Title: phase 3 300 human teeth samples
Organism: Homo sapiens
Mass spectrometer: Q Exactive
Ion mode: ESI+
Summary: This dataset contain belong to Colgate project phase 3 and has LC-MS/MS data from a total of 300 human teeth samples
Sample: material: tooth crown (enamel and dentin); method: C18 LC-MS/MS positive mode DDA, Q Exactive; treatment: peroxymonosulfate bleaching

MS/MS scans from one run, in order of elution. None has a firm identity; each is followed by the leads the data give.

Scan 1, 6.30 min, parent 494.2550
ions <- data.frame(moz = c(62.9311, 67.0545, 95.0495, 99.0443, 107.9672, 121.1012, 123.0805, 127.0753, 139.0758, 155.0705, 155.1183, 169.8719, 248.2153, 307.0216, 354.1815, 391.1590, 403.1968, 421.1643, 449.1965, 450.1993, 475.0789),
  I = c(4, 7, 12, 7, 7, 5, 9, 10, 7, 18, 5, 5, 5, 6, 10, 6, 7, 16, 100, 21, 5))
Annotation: Small ions: 155.0705 C8H11O3+, 139.0758 C8H11O2+, 127.0753 C7H11O2+, 121.1012 C9H13+, 99.0443 C5H7O2+, 95.0495 C6H7O+, 67.0545 C5H7+. No formula scored well. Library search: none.

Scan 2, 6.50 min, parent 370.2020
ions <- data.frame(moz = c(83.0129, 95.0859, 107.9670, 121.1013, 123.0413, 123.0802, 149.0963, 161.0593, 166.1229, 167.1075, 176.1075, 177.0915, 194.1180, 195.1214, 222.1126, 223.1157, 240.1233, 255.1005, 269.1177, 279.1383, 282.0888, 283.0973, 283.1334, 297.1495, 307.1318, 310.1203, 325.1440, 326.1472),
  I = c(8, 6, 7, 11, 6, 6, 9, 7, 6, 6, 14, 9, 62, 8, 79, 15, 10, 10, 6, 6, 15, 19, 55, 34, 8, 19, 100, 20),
  ann = c("C4H3O2+", "C7H11+", NA, "C9H13+", NA, NA, "C10H13O+", "C10H9O2+", "C10H16NO+", "C10H15O2+", "C11H14NO+", "C11H13O2+", "C11H16NO2+", NA, "C12H16NO3+", NA, "C12H18NO4+", NA, "C17H17O3+", "C19H19O2+", "C17H14O4+•", "C17H15O4+", "C18H19O3+", "C19H21O3+", NA, "C19H18O4+•", "C20H21O4+", NA))
Annotation: Ion formula probably C22H28NO4+.

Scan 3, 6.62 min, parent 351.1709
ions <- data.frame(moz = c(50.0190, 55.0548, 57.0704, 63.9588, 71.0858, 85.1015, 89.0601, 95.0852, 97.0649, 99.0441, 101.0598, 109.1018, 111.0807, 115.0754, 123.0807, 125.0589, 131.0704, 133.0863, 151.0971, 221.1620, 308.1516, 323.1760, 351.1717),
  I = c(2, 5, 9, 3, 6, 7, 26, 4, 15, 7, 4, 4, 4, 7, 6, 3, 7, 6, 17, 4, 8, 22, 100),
  ann = c(NA, "C4H7+", "C4H9+", NA, "C5H11+", "C6H13+", NA, "C7H11+", "C6H9O+", "C5H7O2+", "C5H9O2+", "C8H13+", "C7H11O+", "C6H11O2+", NA, NA, "C6H11O3+", NA, NA, NA, NA, "C20H23N2O2+", "C21H23N2O3+ precursor"))
Annotation: Ion formula probably C21H23N2O3+.

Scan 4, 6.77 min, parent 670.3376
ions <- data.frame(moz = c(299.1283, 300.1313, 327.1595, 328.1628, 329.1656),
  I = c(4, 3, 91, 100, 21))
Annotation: Ion formula probably C40H48NO8+. This ion alone may not settle the call. Some main peaks are unassigned, so the spectrum may be mixed.

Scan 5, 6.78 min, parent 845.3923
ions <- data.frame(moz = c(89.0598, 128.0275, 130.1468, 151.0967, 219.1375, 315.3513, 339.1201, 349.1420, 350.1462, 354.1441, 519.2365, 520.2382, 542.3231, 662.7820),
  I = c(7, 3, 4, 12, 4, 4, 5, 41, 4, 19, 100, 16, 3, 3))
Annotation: Small ions: 151.0967 C6H15O4+, 89.0598 C4H9O2+. No formula scored well. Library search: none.

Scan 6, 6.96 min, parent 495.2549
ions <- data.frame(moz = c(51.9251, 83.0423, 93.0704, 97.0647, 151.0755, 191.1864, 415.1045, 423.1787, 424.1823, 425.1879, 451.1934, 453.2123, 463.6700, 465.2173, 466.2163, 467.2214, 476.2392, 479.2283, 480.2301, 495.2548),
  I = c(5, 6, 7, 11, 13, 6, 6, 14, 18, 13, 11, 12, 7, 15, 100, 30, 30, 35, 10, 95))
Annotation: Small ions: 97.0647 C6H9O+, 93.0704 C7H9+. No formula scored well. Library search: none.

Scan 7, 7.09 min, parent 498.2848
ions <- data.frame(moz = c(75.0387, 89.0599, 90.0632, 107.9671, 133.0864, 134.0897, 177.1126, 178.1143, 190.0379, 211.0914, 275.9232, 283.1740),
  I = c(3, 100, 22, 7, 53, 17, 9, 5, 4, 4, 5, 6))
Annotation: Small ions: 133.0864 C6H13O3+, 89.0599 C4H9O2+. Commonly read as 133.0864 (polyethylene glycol unit), 89.0599 (polyethylene glycol unit), though other structures fit. No formula scored well. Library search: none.
